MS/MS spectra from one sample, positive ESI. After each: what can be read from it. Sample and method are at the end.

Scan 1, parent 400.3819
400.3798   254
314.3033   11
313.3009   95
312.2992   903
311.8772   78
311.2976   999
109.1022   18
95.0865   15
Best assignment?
Tentatively 2-hydroxyethyl-dimethyl-(2-octadecanoyloxyethyl)azanium, CCCCCCCCCCCCCCCCCC(=O)OCC[N+](C)(C)CCO or a related isomer (C24H50NO3, [M]+). Retention 8.9 min.
Candidates for C24H50NO3 [M]+, with the chance of each: 2-hydroxyethyl-dimethyl-(2-octadecanoyloxyethyl)azanium, CCCCCCCCCCCCCCCCCC(=O)OCC[N+](C)(C)CCO: 0.58 | something else: 0.42

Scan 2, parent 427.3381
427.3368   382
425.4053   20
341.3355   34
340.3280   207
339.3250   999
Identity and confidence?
Tentatively 2-[2-[2-(2-pentadecoxyethoxy)ethoxy]ethoxy]ethanol, CCCCCCCCCCCCCCCOCCOCCOCCOCCO or a related isomer (C23H48O5, [M+Na]+). Another ion of the same compound would help confirm this. Retention 9.8 min.

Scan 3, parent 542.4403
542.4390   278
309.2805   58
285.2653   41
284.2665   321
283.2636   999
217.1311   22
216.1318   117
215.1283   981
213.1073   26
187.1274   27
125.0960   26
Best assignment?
Fragments: 283.2636 C18H35O2+, 215.1283 C11H19O4+. Tentative composition C31H60NO6+. Retention 8.8 min.
Candidates for C31H60NO6 [M]+, with the chance of each: CCCCCCCCCCCCCCCC(=O)OCC[N+](C)(C)CCOC(=O)CCCCCCCC(=O)O (in silico): 0.15 | something else: 0.85

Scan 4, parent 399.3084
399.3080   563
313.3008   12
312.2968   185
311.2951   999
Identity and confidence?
Tentatively 2-[2-[2-(2-tridecan-7-yloxyethoxy)ethoxy]ethoxy]ethanol, CCCCCCC(CCCCCC)OCCOCCOCCOCCO or a related isomer (C21H44O5, [M+Na]+). Class: Organooxygen compounds. Another ion of the same compound would help confirm this. Retention 9.2 min.

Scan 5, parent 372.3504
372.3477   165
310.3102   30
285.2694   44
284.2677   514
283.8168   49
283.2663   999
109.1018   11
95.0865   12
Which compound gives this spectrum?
Tentatively 2-hexadecanoyloxyethyl-(2-hydroxyethyl)-dimethylazanium, CCCCCCCCCCCCCCCC(=O)OCC[N+](C)(C)CCO or a related isomer (C22H46NO3, [M]+). Class: Organonitrogen compounds. Retention 8.1 min.
Candidates for C22H46NO3 [M]+, with the chance of each: 2-hexadecanoyloxyethyl-(2-hydroxyethyl)-dimethylazanium, CCCCCCCCCCCCCCCC(=O)OCC[N+](C)(C)CCO: 0.63 | something else: 0.37

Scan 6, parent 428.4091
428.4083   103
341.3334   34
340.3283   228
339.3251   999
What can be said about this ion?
Ion C26H54NO3+, likely [M]+ of C26H54NO3; structure open. Retention 9.9 min.
Candidates for C26H54NO3 [M]+, with the chance of each: CCCCCCCCCCCCCCCCCCCC(=O)OCC[N+](C)(C)CCO (in silico): 0.17 | something else: 0.83

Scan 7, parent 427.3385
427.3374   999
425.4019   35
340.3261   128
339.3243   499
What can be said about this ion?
Tentatively 2-[2-[2-(2-pentadecoxyethoxy)ethoxy]ethoxy]ethanol, CCCCCCCCCCCCCCCOCCOCCOCCOCCO or a related isomer (C23H48O5, [M+Na]+). Another ion of the same compound would help confirm this. Retention 9.8 min.

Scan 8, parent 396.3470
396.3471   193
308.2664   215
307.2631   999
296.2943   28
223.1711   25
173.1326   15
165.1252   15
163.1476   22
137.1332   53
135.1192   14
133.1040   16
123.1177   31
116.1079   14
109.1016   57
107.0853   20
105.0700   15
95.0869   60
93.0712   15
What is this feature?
Fragments: 307.2631 C20H35O2+, 137.1332 C10H17+, 109.1016 C8H13+, 95.0869 C7H11+. Tentative composition C24H46NO3+. Retention 7.9 min.
Candidates for C24H46NO3 [M]+, with the chance of each: CCCCCC=CCC=CCCCCCCCC(=O)OCC[N+](C)(C)CCO (in silico): 0.16 | something else: 0.84

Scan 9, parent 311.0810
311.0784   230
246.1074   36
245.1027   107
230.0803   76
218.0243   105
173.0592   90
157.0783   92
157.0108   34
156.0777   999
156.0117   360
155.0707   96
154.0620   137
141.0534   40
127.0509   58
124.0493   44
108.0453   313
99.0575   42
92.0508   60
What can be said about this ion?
Likely Sulfadimethoxine, COc1cc(NS(=O)(=O)c2ccc(N)cc2)nc(OC)n1 (C12H14N4O4S, [M+H]+). Class: Benzene and substituted derivatives. Retention 4.6 min.
Candidates for C12H14N4O4S [M+H]+, with the chance of each: Sulfadimethoxine, COc1cc(NS(=O)(=O)c2ccc(N)cc2)nc(OC)n1: 0.78 | sulphamoprine, COc1cc(OC)nc(NS(=O)(=O)c2ccc(N)cc2)n1: 0.09 | Sulfadoxine, COc1ncnc(NS(=O)(=O)c2ccc(N)cc2)c1OC: 0.05 | something else: 0.08

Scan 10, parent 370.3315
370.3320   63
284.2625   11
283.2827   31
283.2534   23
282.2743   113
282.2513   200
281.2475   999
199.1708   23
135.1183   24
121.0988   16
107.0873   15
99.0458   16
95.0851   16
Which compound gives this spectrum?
Ion C22H44NO3+, likely [M]+ of C22H44NO3; structure open. Retention 7.8 min.
Candidates for C22H44NO3 [M]+, with the chance of each: CCCCCCC=CCCCCCCCC(=O)OCC[N+](C)(C)CCO (in silico): 0.19 | something else: 0.81

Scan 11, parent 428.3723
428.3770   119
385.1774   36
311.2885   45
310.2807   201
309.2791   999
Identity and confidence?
Tentatively CCCCCCCCC=CCCCCCCCC(=O)OCC[N+](C)(CCO)CCO or a related isomer (C25H50NO4, [M]+). Retention 8.4 min.
Candidates for C25H50NO4 [M]+, with the chance of each: CCCCCCCCC=CCCCCCCCC(=O)OCC[N+](C)(CCO)CCO: 0.59 | something else: 0.41

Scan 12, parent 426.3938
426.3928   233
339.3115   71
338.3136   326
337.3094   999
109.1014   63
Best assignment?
Tentative composition C26H52NO3+. Retention 9.2 min.

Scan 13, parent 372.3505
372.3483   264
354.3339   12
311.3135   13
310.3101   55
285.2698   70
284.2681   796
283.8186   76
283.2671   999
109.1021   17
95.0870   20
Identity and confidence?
Ion formula C22H46NO3+; adduct and structure open. Retention 8.2 min.

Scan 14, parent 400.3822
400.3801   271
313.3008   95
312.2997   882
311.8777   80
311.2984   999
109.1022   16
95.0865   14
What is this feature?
Ion formula C24H50NO3+; adduct and structure open. Retention 8.9 min.

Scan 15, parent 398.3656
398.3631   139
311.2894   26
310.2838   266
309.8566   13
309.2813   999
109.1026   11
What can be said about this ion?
Tentatively CCCCCCCCC=CCCCCCCCC(=O)OCC[N+](C)(C)CCO or a related isomer (C24H48NO3, [M]+). Class: Fatty Acyls. Retention 8.4 min.
Candidates for C24H48NO3 [M]+, with the chance of each: CCCCCCCCC=CCCCCCCCC(=O)OCC[N+](C)(C)CCO: 0.58 | something else: 0.42

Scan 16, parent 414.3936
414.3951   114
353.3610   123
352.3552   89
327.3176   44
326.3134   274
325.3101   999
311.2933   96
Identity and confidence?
Ion C25H52NO3+, likely [M]+ of C25H52NO3; structure open. Retention 9.4 min.
Candidates for C25H52NO3 [M]+, with the chance of each: CCCCCCCCCCCCCCCCCC(=O)OCCC[N+](C)(C)CCO (in silico): 0.11 | something else: 0.89

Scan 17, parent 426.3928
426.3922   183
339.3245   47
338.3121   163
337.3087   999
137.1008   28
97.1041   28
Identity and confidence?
Tentative composition C26H52NO3+. A better scan would help confirm this. Retention 9.2 min.

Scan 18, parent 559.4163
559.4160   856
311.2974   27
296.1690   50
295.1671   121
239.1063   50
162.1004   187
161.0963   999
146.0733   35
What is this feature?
Ion C29H60NaO8+, likely [M+Na]+ of C29H60O8; structure open. A better scan would help confirm this. Retention 9.8 min.
Candidates for C29H60O8 [M+Na]+, with the chance of each: CCCCCCCCCCCCCOCCOCCOCCOCCOCCOCCOCCOCC: 0.25 | CCCCCCCCCCCCCCCOCCOCCOCCOCCOCCOCCOCCO: 0.13 | CCCCCCCCCCCCOCC(C)OCC(C)OCC(C)OCCOCCOCCOCCO: 0.05 | CC(C)CCCC(C)CCCC(C)CCOCCOCCOCCOCCOCCOCCOCCO: 0.03 | something else: 0.54

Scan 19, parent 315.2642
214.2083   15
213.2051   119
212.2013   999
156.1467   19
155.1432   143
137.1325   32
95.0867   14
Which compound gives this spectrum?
Tentatively 2-[3-(decanoylamino)propyl-dimethylazaniumyl]acetate, CCCCCCCCCC(=O)NCCC[N+](C)(C)CC(=O)[O-] (C17H34N2O3, [M+H]+). Retention 5.2 min.
Candidates for C17H34N2O3 [M+H]+, with the chance of each: 2-[3-(decanoylamino)propyl-dimethylazaniumyl]acetate, CCCCCCCCCC(=O)NCCC[N+](C)(C)CC(=O)[O-]: 0.54 | something else: 0.46

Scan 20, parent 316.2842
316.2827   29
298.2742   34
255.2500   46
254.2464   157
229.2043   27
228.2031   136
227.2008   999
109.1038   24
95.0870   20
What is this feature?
Ion C18H38NO3+, likely [M+H]+ of C18H37NO3; structure open. Retention 6.7 min.

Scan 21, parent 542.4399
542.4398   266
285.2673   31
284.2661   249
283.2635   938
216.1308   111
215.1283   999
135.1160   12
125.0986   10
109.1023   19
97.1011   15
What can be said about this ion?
Tentative composition C31H60NO6+. Retention 8.8 min.
Candidates for C31H60NO6 [M]+, with the chance of each: CCCCCCCCCCCCCCCC(=O)OCC[N+](C)(C)CCOC(=O)CCCCCCCC(=O)O (in silico): 0.15 | something else: 0.85

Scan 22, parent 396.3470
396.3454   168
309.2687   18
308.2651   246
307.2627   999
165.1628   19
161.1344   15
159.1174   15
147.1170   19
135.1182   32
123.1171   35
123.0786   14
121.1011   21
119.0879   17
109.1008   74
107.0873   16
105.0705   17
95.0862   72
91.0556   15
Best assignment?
Tentative composition C24H46NO3+. Retention 8.0 min.
Candidates for C24H46NO3 [M]+, with the chance of each: CCCCCC=CCC=CCCCCCCCC(=O)OCC[N+](C)(C)CCO (in silico): 0.16 | something else: 0.84

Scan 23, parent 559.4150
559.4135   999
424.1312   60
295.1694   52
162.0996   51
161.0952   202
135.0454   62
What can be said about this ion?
Ion C29H60NaO8+, likely [M+Na]+ of C29H60O8; structure open. A better scan would help confirm this. Retention 9.7 min.
Candidates for C29H60O8 [M+Na]+, with the chance of each: CCCCCCCCCCCCCOCCOCCOCCOCCOCCOCCOCCOCC: 0.22 | CCCCCCCCCCCCCCCOCCOCCOCCOCCOCCOCCOCCO: 0.12 | CCCCCCCCCCCCOCC(C)OCC(C)OCC(C)OCCOCCOCCOCCO: 0.04 | CC(C)CCCC(C)CCCC(C)CCOCCOCCOCCOCCOCCOCCOCCO: 0.03 | something else: 0.59

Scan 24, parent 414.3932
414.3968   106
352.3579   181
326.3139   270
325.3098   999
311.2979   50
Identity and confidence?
Ion C25H52NO3+, likely [M]+ of C25H52NO3; structure open. Retention 9.3 min.
Candidates for C25H52NO3 [M]+, with the chance of each: CCCCCCCCCCCCCCCCCC(=O)OCCC[N+](C)(C)CCO (in silico): 0.11 | something else: 0.89

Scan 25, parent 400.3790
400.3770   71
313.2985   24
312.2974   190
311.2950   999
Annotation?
Tentatively 2-hydroxyethyl-dimethyl-(2-octadecanoyloxyethyl)azanium, CCCCCCCCCCCCCCCCCC(=O)OCC[N+](C)(C)CCO or a related isomer (C24H50NO3, [M]+). Retention 9.1 min.
Candidates for C24H50NO3 [M]+, with the chance of each: 2-hydroxyethyl-dimethyl-(2-octadecanoyloxyethyl)azanium, CCCCCCCCCCCCCCCCCC(=O)OCC[N+](C)(C)CCO: 0.59 | something else: 0.41

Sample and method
Study organism: Homo sapiens
Acquired on: maXis
Run details: material: child mattress dust; health: asthma
Project: Mattress Dust
